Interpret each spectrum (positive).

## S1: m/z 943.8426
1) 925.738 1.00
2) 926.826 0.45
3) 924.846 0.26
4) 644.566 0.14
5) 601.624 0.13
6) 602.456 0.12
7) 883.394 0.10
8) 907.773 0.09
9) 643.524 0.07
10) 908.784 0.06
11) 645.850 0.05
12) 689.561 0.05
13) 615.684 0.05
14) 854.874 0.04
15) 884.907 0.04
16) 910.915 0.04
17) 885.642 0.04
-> Best ion formula, uncertain: C59H111N2O6+. This ion alone may not settle the call. Elutes at 28.1 min.

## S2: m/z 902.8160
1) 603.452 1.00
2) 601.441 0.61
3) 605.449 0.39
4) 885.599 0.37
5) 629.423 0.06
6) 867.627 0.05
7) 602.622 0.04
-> Ion formula C57H108NO6+; adduct and structure open. A better scan would help confirm this. Some main peaks are unassigned, so the spectrum may be mixed. Elutes at 28.2 min.

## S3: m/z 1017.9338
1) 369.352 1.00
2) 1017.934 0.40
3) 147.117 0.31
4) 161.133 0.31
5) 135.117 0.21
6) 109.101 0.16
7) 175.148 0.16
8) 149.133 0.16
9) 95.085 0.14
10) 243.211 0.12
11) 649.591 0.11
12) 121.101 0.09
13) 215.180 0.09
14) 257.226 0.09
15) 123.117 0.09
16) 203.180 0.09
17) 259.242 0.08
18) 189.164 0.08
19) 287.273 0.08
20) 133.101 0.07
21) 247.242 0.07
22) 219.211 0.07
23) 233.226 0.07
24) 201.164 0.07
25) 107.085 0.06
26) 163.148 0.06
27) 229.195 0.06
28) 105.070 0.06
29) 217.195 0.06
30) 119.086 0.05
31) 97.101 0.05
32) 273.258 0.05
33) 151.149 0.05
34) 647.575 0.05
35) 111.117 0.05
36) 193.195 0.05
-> Low-mass fragments fit 163.148 C12H19+, 161.133 C12H17+, 151.149 C11H19+, 149.133 C11H17+, 147.117 C11H15+, 135.117 C10H15+, 133.101 C10H13+, 123.117 C9H15+, 121.101 C9H13+, 119.086 C9H11+, 109.101 C8H13+, 107.085 C8H11+, 105.070 C8H9+, 97.101 C7H13+, 95.085 C7H11+. No confident formula. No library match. Elutes at 28.2 min.

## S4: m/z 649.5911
1) 649.592 1.00 [C45H77O2+ precursor]
2) 361.311 0.13 [C24H41O2+]
3) 373.311 0.11 [C25H41O2+]
4) 333.279 0.11 [C22H37O2+]
5) 319.264 0.09 [C21H35O2+]
6) 95.085 0.09 [C7H11+]
7) 441.374 0.08 [C30H49O2+]
8) 387.326 0.08 [C26H43O2+]
9) 321.279 0.08 [C21H37O2+]
10) 109.101 0.07 [C8H13+]
11) 347.295 0.07 [C23H39O2+]
12) 135.117 0.07 [C10H15+]
13) 123.117 0.06 [C9H15+]
14) 149.133 0.06 [C11H17+]
15) 327.305 0.06 [C24H39+]
16) 301.289 0.05 [C22H37+]
17) 341.321 0.05 [C25H41+]
18) 329.321 0.05 [C24H41+]
19) 313.290 0.05 [C23H37+]
20) 163.148 0.04 [C12H19+]
21) 121.101 0.04 [C9H13+]
22) 415.357 0.04 [C28H47O2+]
23) 137.133 0.04 [C10H17+]
24) 307.264 0.04 [C20H35O2+]
25) 203.180 0.04 [C15H23+]
26) 177.164 0.04 [C13H21+]
27) 189.164 0.04 [C14H21+]
28) 175.148 0.03 [C13H19+]
29) 375.326 0.03 [C25H43O2+]
30) 107.086 0.03 [C8H11+]
31) 205.195 0.03 [C15H25+]
32) 147.117 0.03 [C11H15+]
33) 97.101 0.03 [C7H13+]
34) 161.133 0.03 [C12H17+]
35) 427.357 0.03 [C29H47O2+]
36) 193.195 0.03 [C14H25+]
-> Best ion formula, uncertain: C45H77O2+. Estimated probability 0.77. Elutes at 28.2 min.

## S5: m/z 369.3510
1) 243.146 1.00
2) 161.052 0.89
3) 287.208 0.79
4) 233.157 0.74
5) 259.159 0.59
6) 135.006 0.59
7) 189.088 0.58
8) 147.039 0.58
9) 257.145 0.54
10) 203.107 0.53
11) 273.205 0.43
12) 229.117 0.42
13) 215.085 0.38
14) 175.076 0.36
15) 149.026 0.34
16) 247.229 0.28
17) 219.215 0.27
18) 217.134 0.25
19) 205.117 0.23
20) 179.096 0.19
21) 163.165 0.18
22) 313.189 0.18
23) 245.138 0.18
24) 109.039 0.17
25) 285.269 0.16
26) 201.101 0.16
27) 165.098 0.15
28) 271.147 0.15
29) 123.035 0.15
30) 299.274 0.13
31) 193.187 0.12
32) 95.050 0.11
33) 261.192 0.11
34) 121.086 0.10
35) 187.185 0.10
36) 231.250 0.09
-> Ion formula C27H45+; adduct and structure open. A better scan would help confirm this. Some main peaks are unassigned, so the spectrum may be mixed. Elutes at 28.3 min.

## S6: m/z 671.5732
1) 303.230 1.00 [C18H32NaO2+]
2) 671.575 0.86 [C45H76NaO2+ precursor]
3) 369.352 0.19 [C27H45+]
4) 161.133 0.06 [C12H17+]
5) 147.117 0.06 [C11H15+]
-> A weak lead: CE 18:2, C45H76O2, [M+Na]+. Estimated probability 0.58. Elutes at 28.3 min.

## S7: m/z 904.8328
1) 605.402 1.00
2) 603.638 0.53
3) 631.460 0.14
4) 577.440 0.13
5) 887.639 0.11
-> Best ion formula, uncertain: C57H110NO6+. Some main peaks are unassigned, so the spectrum may be mixed. Elutes at 28.3 min.

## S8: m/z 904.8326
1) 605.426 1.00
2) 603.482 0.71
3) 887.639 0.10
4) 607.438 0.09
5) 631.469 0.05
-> Best ion formula, uncertain: C57H110NO6+. Some main peaks are unassigned, so the spectrum may be mixed. Elutes at 28.4 min.

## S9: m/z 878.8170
1) 579.511 1.00
2) 605.536 0.95 [C38H71NO4+•]
3) 577.557 0.89 [C38H73O3+]
4) 861.721 0.08
-> Best ion formula, uncertain: C55H108NO6+. Estimated probability 0.72. Elutes at 28.4 min.

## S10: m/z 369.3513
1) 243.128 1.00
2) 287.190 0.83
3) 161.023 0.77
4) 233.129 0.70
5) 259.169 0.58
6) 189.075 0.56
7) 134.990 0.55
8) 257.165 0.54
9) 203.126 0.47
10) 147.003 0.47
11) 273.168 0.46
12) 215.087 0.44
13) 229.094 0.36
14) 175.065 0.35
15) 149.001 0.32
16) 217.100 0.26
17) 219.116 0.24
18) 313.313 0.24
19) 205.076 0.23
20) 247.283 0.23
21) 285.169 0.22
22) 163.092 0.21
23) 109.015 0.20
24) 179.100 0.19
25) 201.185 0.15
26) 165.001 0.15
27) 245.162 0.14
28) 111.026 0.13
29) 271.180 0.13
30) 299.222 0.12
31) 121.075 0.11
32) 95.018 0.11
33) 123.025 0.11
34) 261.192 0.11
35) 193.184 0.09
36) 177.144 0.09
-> Ion formula C27H45+; adduct and structure open. A better scan would help confirm this. Some main peaks are unassigned, so the spectrum may be mixed. Elutes at 28.4 min.

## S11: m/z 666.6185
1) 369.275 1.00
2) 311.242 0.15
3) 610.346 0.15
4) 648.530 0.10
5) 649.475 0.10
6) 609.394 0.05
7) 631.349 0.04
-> Best ion formula, uncertain: C45H80NO2+. A better scan would help confirm this. Some main peaks are unassigned, so the spectrum may be mixed. Elutes at 28.5 min.

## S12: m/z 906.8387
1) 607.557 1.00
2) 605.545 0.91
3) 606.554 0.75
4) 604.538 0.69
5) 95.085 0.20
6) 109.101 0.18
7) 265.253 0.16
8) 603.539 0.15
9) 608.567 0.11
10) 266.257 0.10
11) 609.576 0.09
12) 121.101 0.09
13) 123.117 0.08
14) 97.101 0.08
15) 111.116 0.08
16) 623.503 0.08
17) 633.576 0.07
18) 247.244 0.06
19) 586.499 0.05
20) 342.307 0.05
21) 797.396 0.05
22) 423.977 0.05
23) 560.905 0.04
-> Best ion formula, uncertain: C57H110NO6+. What was isolated is the M+2 isotope of that ion. Elutes at 28.5 min.

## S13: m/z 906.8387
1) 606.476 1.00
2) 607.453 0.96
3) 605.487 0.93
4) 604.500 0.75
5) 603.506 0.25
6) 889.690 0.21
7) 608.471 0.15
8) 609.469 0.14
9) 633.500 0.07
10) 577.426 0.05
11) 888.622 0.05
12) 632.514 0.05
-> Best ion formula, uncertain: C57H110NO6+. What was isolated is the M+2 isotope of that ion. Elutes at 28.5 min.

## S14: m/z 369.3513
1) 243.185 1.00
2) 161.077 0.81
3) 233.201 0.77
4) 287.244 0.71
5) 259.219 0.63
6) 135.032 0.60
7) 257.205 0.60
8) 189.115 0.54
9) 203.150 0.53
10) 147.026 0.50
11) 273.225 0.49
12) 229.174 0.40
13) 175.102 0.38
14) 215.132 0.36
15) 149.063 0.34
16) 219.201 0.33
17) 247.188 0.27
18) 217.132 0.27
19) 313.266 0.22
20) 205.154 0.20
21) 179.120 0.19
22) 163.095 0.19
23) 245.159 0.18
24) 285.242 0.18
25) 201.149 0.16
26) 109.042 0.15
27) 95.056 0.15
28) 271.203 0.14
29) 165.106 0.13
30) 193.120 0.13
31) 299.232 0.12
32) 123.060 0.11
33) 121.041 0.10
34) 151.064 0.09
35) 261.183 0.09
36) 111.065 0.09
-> Ion formula C27H45+; adduct and structure open. A better scan would help confirm this. Some main peaks are unassigned, so the spectrum may be mixed. Elutes at 28.6 min.

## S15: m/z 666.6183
1) 311.295 1.00 [C20H39O2+]
2) 498.275 0.27
3) 497.271 0.19
4) 554.338 0.17
5) 496.254 0.08
6) 503.268 0.07
7) 319.358 0.07
8) 179.981 0.06
9) 125.026 0.06
10) 553.319 0.06
11) 277.750 0.06
12) 631.973 0.06
13) 195.129 0.06
-> A weak lead: CE 18:2, C45H76O2, [M+NH4]+. A better scan would help confirm this. Estimated probability 0.54. Elutes at 28.6 min.

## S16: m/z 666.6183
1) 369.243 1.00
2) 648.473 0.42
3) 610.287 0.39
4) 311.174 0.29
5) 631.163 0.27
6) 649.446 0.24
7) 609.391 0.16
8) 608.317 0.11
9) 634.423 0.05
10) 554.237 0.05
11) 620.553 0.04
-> Ion formula C45H80NO2+; adduct and structure open. A better scan would help confirm this. Some main peaks are unassigned, so the spectrum may be mixed. Elutes at 28.6 min.

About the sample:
Sample origin: Homo sapiens
Acquired on: LTQ Velos ETD
Study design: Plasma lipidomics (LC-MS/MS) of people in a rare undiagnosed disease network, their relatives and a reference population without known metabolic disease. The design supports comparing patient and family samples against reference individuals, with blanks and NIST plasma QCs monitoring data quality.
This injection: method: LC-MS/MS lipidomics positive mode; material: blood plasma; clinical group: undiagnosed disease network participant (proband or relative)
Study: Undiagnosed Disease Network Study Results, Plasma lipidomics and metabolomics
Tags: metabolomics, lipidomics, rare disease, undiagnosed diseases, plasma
